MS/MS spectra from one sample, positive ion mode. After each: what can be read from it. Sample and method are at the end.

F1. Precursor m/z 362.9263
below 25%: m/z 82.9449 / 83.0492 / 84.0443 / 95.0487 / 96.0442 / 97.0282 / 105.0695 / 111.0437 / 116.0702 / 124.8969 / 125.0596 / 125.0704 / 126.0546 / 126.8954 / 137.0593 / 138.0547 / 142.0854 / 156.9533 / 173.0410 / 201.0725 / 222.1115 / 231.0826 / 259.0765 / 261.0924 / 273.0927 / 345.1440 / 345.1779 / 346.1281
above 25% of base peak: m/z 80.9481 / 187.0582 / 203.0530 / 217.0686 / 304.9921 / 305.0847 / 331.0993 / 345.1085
Reads as inorganic or metal-containing ion. This scan alone may not settle the call. (p = 0.78). Eluted at 38 s.

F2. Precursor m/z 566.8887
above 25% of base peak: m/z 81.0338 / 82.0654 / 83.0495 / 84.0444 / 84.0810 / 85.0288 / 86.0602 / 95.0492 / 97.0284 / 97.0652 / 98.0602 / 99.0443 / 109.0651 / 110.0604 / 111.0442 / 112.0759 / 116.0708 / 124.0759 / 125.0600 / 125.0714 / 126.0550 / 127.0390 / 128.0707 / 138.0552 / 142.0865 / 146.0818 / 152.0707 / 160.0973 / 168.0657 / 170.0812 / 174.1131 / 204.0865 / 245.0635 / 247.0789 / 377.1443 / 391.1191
Reads as inorganic or metal-containing ion. This scan alone may not settle the call. (p = 0.78). Eluted at 39 s.

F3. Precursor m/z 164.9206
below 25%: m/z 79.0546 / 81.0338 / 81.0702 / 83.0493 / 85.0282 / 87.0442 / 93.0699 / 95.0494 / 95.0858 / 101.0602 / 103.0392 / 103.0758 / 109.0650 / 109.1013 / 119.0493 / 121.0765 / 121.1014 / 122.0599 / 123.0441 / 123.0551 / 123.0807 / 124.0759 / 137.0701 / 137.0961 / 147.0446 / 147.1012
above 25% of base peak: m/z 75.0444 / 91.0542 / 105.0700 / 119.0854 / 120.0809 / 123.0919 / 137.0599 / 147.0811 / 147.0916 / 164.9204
Not annotated. Eluted at 39 s.

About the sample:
Source given for the study: environmental samples
Mass spectrometer: Q Exactive
Study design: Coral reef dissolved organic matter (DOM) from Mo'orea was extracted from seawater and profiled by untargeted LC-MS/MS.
Method: Q Exactive LC-MS/MS, PPL extract
Setting: coral reef, Mo'orea
Material: seawater DOM (PPL extract)
Data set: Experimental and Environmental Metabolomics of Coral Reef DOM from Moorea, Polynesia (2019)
